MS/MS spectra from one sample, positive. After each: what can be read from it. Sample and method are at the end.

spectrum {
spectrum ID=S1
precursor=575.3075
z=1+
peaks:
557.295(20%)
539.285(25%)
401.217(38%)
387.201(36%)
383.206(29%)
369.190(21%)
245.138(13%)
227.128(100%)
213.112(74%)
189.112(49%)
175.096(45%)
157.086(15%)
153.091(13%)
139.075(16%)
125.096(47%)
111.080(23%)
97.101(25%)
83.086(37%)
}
Ion formula probably C28H47O12+. Retention time: 324 s.
Assigned peaks: 83.086 = C6H11+; 97.101 = C7H13+; 111.080 = C7H11O+; 125.096 = C8H13O+; 139.075 = C8H11O2+; 153.091 = C9H13O2+; 157.086 = C8H13O3+; 175.096 = C8H15O4+; 189.112 = C9H17O4+; 213.112 = C11H17O4+; 227.128 = C12H19O4+; 245.138 = C12H21O5+; 369.190 = C19H29O7+; 383.206 = C20H31O7+; 387.201 = C19H31O8+; 401.217 = C20H33O8+; 539.285 = C28H43O10+ loss of 2 H2O; 557.295 = C28H45O11+ loss of H2O

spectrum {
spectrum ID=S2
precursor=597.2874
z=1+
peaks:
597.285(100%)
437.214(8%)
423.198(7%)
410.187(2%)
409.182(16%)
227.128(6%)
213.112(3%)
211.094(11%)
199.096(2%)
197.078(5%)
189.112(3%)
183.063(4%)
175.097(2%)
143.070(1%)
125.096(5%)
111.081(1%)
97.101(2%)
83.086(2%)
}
Ion formula probably C28H46NaO12+. Retention time: 325 s.
Assigned peaks: 83.086 = C6H11+; 97.101 = C7H13+; 111.081 = C7H11O+; 125.096 = C8H13O+; 143.070 = C7H11O3+; 175.097 = C8H15O4+; 183.063 = C7H12NaO4+; 189.112 = C9H17O4+; 197.078 = C8H14NaO4+; 199.096 = C10H15O4+; 211.094 = C9H16NaO4+; 213.112 = C11H17O4+; 227.128 = C12H19O4+; 409.182 = C19H30NaO8+; 423.198 = C20H32NaO8+; 437.214 = C21H34NaO8+; 597.285 = C28H46NaO12+ (precursor)

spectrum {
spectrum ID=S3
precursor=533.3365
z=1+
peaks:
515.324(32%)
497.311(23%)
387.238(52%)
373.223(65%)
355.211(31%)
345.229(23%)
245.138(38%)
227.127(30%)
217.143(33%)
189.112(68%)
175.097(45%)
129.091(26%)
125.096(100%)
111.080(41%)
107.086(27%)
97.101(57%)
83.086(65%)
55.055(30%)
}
Ranked ion formulas (unconfirmed): C26H50N2O7P+ 0.26. By mass alone: 129.091 C7H13O2+, 125.096 C8H13O+, 111.080 C7H11O+, 107.086 C8H11+, 97.101 C7H13+, 83.086 C6H11+, 55.055 C4H7+. Retention time: 323 s.

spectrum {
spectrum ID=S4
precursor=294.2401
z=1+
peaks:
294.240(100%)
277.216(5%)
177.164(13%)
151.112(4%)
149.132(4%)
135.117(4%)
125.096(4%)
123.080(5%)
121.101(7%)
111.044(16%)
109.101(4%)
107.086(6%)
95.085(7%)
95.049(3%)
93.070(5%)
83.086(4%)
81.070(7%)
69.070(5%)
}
Composition C16H33NNaO2+; not identified further. This ion alone may not settle the call. (p = 0.98). Retention time: 322 s.
Assigned peaks: 69.070 = C5H9+; 81.070 = C6H9+; 83.086 = C6H11+; 93.070 = C7H9+; 95.049 = C6H7O+; 95.085 = C7H11+; 107.086 = C8H11+; 109.101 = C8H13+; 121.101 = C9H13+; 123.080 = C8H11O+; 125.096 = C8H13O+; 135.117 = C10H15+; 149.132 = C11H17+; 151.112 = C10H15O+; 177.164 = C13H21+; 294.240 = C16H33NNaO2+ (precursor)

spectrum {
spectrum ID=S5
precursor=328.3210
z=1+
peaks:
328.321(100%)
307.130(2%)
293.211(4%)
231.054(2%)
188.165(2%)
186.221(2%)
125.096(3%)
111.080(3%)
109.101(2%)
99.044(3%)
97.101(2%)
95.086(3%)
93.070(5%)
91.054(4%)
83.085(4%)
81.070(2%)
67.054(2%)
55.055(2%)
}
Ion formula probably C20H42NO2+. (p = 0.81). Retention time: 323 s.
Assigned peaks: 55.055 = C4H7+; 67.054 = C5H7+; 81.070 = C6H9+; 83.085 = C6H11+; 91.054 = C7H7+; 93.070 = C7H9+; 95.086 = C7H11+; 97.101 = C7H13+; 99.044 = C5H7O2+; 109.101 = C8H13+; 111.080 = C7H11O+; 125.096 = C8H13O+; 186.221 = C12H28N+; 188.165 = C10H22NO2+; 328.321 = C20H42NO2+ (precursor)

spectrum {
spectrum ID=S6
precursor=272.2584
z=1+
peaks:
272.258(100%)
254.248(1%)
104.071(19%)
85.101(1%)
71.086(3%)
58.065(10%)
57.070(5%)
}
Likely 2-(Dodecyldimethylammonio)acetate, CCCCCCCCCCCC[N+](C)(C)CC(=O)[O-] or a close isomer (C16H33NO2, [M+H]+). Class: Carboxylic acids and derivatives. (p = 0.82). Retention time: 322 s.
Possible structures for C16H33NO2 [M+H]+ (probability): 0.82 2-(Dodecyldimethylammonio)acetate, CCCCCCCCCCCC[N+](C)(C)CC(=O)[O-]; 0.18 other
Assigned peaks: 57.070 = C4H9+; 58.065 = C3H8N+; 71.086 = C5H11+; 85.101 = C6H13+; 104.071 = C4H10NO2+; 254.248 = C16H32NO+ loss of H2O; 272.258 = C16H34NO2+ (precursor)

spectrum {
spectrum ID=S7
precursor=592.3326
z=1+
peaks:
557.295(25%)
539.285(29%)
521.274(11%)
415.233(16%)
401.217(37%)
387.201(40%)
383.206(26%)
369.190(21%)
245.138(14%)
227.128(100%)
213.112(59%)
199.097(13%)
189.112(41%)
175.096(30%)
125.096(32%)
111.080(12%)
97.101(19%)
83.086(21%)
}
Ion formula probably C28H50NO12+. Retention time: 324 s.
Assigned peaks: 83.086 = C6H11+; 97.101 = C7H13+; 111.080 = C7H11O+; 125.096 = C8H13O+; 175.096 = C8H15O4+; 189.112 = C9H17O4+; 199.097 = C10H15O4+; 213.112 = C11H17O4+; 227.128 = C12H19O4+; 245.138 = C12H21O5+; 369.190 = C19H29O7+; 383.206 = C20H31O7+; 387.201 = C19H31O8+; 401.217 = C20H33O8+; 415.233 = C21H35O8+; 521.274 = C28H41O9+ loss of H9NO3; 539.285 = C28H43O10+ loss of 2 H2O + NH3; 557.295 = C28H45O11+ loss of H2O + NH3

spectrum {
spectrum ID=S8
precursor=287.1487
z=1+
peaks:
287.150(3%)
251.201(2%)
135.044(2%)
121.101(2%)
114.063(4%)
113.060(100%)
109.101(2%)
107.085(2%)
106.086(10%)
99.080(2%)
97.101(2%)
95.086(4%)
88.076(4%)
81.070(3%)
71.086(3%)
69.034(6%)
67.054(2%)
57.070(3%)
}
Tentatively C=C(C)C(=O)OCCOCCOCCOC(=O)C(=C)C (C14H22O6, [M+H]+). (p = 0.65). Retention time: 323 s.
Possible structures for C14H22O6 [M+H]+ (probability): 0.65 C=C(C)C(=O)OCCOCCOCCOC(=O)C(=C)C; 0.35 other
Assigned peaks: 69.034 = C4H5O+; 113.060 = C6H9O2+; 287.150 = C14H23O6+ (precursor)

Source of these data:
MS platform: Q Exactive
Study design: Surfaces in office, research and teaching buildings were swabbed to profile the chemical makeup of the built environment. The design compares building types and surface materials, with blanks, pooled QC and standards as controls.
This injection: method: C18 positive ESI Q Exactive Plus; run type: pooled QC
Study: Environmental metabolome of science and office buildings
